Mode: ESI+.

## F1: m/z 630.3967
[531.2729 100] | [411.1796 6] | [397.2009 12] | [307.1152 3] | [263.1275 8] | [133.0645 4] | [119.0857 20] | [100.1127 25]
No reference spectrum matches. No formula scored well. Small ions: 119.0857 C9H11+, 100.1127 C6H14N+. Elutes at 2.7 min.

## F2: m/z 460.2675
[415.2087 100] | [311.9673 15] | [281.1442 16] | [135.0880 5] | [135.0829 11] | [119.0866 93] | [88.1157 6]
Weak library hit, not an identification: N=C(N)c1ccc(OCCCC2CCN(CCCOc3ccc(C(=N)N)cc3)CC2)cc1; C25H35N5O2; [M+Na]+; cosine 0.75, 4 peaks. No formula scored well. Small ions: 119.0866 C9H11+. Elutes at 2.7 min.

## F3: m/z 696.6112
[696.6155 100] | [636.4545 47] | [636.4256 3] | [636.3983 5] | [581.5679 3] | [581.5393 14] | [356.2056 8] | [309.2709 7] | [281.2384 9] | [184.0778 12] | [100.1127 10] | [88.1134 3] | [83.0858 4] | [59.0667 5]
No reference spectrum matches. No formula scored well. Small ions: 100.1127 C6H14N+, 83.0858 C6H11+. Elutes at 2.9 min.

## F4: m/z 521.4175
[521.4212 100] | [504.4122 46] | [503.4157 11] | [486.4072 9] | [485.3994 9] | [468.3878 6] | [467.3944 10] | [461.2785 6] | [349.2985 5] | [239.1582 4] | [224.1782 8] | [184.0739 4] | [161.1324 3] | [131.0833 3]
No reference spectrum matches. No formula scored well. Mass differences fit 2 H2O to 485.3994. Small ions: 161.1324 C12H17+. Elutes at 2.9 min.

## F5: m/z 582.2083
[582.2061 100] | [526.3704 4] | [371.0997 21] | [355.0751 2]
Likely siloxane background ion. A better scan would help confirm this. Confidence 0.93. Elutes at 3.0 min.

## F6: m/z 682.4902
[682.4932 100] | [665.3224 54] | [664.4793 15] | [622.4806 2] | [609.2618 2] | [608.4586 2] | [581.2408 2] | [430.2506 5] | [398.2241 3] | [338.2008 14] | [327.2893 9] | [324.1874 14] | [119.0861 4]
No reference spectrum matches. No formula scored well. Mass differences fit H2O to 664.4793. Small ions: 119.0861 C9H11+. Elutes at 3.2 min.

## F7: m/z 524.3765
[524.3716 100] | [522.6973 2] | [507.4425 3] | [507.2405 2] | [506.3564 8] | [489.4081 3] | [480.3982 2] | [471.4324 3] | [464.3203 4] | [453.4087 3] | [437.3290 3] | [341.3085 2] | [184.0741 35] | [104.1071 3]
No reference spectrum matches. Formula candidates: C26H54NO9+ (score 0.10, explains 46%). Small ions: 104.1071 C5H14NO+. Elutes at 3.6 min.

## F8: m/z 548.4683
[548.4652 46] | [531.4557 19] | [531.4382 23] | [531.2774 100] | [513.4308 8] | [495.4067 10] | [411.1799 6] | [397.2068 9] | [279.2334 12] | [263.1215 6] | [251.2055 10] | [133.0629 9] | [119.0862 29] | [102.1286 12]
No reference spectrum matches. No formula scored well. Small ions: 119.0862 C9H11+, 102.1286 C6H16N+. Elutes at 3.6 min.

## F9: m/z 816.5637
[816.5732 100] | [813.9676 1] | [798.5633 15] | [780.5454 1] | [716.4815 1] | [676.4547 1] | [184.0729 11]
Ion formula probably C44H81NO10P+. What was isolated is the M+2 isotope of that ion. Elutes at 3.8 min.

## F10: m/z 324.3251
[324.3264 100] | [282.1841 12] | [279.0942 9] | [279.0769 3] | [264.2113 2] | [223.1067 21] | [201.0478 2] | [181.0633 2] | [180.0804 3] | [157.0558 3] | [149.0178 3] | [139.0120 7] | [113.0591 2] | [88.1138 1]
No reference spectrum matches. No formula scored well. Elutes at 3.8 min.

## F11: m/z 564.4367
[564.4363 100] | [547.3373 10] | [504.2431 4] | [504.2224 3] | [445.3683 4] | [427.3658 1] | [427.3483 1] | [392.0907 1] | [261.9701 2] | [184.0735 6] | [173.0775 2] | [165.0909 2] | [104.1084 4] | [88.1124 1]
Ion formula probably C30H63NO6P+. Elutes at 3.8 min.

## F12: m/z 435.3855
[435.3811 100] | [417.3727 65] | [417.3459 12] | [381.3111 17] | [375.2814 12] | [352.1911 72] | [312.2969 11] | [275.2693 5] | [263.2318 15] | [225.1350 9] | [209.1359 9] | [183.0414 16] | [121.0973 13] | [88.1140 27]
Ion formula probably C28H51O3+. A better scan would help confirm this. Elutes at 4.0 min.

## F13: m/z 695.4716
[695.4773 75] (C40H63N4O6+ (precursor)) | [678.5241 5] | [678.4517 35] (C40H60N3O6+ loss of NH3) | [678.4065 5] | [635.3810 9] | [635.3632 4] | [635.3099 7] | [622.3896 7] (C36H52N3O6+ loss of C4H11N) | [597.4318 7] | [580.5325 100] | [413.2636 6] (C21H37N2O6+) | [242.1172 12] (C15H16NO2+) | [219.1738 100] (C15H23O+) | [59.0653 5]
Ion formula probably C40H63N4O6+. Confidence 0.67. Elutes at 4.0 min.

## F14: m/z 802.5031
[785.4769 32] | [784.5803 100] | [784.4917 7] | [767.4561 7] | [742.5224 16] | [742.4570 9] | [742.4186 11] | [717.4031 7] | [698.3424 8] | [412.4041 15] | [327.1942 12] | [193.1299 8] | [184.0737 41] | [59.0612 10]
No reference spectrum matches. No formula scored well. Mass differences fit NH3 to 785.4769. Small ions: 59.0612 C2H7N2+. Elutes at 4.2 min.

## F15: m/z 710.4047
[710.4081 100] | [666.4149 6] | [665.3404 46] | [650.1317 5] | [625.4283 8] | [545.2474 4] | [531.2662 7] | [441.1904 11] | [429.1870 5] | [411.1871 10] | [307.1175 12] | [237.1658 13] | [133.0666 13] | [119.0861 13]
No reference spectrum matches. No formula scored well. Mass differences fit CO2 to 666.4149. Small ions: 119.0861 C9H11+. Elutes at 4.2 min.

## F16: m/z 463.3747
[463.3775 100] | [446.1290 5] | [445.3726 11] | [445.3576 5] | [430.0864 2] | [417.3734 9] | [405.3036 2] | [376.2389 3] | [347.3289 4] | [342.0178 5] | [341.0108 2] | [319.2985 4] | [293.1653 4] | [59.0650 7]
Ion formula probably C29H51O4+. A better scan would help confirm this. Elutes at 4.3 min.

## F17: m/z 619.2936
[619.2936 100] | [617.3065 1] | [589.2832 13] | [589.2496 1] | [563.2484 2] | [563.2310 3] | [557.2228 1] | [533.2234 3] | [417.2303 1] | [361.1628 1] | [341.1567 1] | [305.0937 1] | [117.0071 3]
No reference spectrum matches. No formula scored well. Mass differences fit CH2O to 589.2832, C4H8 to 563.2310. Elutes at 4.3 min.

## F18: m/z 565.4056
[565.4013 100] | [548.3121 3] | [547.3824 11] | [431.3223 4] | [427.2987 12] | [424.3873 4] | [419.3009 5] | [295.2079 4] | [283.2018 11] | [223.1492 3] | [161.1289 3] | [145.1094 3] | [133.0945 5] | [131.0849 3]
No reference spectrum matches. No formula scored well. Mass differences fit C2H8NO4P to 424.3873. Elutes at 4.3 min.

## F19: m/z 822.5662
[822.5622 97] (C46H81NO9P+ (precursor)) | [804.5509 100] (C46H79NO8P+ loss of H2O) | [184.0726 23] (C5H15NO4P+)
Probably PC 38:6;O, C46H80NO9P, as [M+H]+. Confidence 0.83. Elutes at 4.4 min.

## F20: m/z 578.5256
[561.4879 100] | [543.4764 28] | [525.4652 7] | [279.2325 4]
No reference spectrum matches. Formula candidates: C35H68N3O3+ (score 0.25, explains 69%). Elutes at 4.4 min.

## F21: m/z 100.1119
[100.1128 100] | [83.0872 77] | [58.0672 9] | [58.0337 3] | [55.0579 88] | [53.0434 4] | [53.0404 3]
The ion is C6H14N+. A better scan would help confirm this. Elutes at 4.5 min.

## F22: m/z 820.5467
[820.5432 100] (C44H80NNaO9P+ (precursor)) | [802.5625 1] | [761.4714 22] (C41H71NaO9P+ loss of C3H9N) | [719.2850 5] | [643.2805 1] | [637.4786 14] | [622.3011 1] | [200.2377 2] (C13H30N+) | [200.1463 1] | [199.1464 3] | [199.1069 1] | [184.0748 4]
C44H80NNaO9P+; most likely C44H80NO9P as [M+Na]+. No structure assigned. Confidence 0.88. Elutes at 4.7 min.

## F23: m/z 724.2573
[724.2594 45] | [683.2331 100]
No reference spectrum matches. Formula candidates: C35H43NNaO14+ (score 0.14, explains 82%). Elutes at 4.8 min.

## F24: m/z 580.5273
[580.5346 92] (C36H70NO4+ (precursor)) | [563.5253 7] | [563.4987 20] | [563.3901 8] | [545.4915 100] (C36H65O3+ loss of H2O + NH3) | [527.4925 29] | [527.4718 20] | [461.4124 4] | [419.3567 4] | [321.2768 5] | [291.2390 4] | [263.2403 16] | [219.1922 4] | [133.0645 4] (C9H9O+)
Ion formula probably C36H70NO4+. Confidence 0.66. Elutes at 4.9 min.

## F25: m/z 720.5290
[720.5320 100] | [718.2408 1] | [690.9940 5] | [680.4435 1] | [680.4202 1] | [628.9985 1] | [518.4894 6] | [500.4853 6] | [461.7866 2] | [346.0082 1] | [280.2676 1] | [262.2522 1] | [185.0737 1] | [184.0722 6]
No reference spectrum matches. Formula candidates: C42H75NO6P+ (score 0.12, explains 50%). Elutes at 5.2 min.

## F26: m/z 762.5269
[745.4622 4] | [732.5236 4] | [732.0364 4] | [731.5180 7] | [724.5414 4] | [723.5549 6] | [704.5256 100] (C38H75NO8P+ loss of C2H2O2) | [689.3940 13] | [633.3522 7] | [220.1770 11] | [219.1751 18] (C15H23O+) | [184.0728 17] (C5H15NO4P+)
Ion formula probably C40H77NO10P+. Likely class: Glycerophospholipids. Confidence 0.84. Elutes at 5.3 min.

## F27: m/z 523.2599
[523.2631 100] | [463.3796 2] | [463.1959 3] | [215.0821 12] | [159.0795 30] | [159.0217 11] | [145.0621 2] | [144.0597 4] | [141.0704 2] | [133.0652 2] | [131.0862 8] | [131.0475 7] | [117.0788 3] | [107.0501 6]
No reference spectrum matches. No formula scored well. Small ions: 141.0704 C11H9+, 131.0862 C10H11+, 107.0501 C7H7O+. Elutes at 5.3 min.

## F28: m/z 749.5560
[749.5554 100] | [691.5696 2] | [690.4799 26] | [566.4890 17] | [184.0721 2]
The ion is C41H79N2NaO6P+. Elutes at 5.4 min.

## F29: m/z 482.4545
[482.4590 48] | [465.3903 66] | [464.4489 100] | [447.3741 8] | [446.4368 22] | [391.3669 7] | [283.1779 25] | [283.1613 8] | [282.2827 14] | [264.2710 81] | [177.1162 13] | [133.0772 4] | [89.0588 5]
Ion formula probably C30H60NO3+. A better scan would help confirm this. Elutes at 5.5 min.

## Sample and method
Run type: pooled QC
Method: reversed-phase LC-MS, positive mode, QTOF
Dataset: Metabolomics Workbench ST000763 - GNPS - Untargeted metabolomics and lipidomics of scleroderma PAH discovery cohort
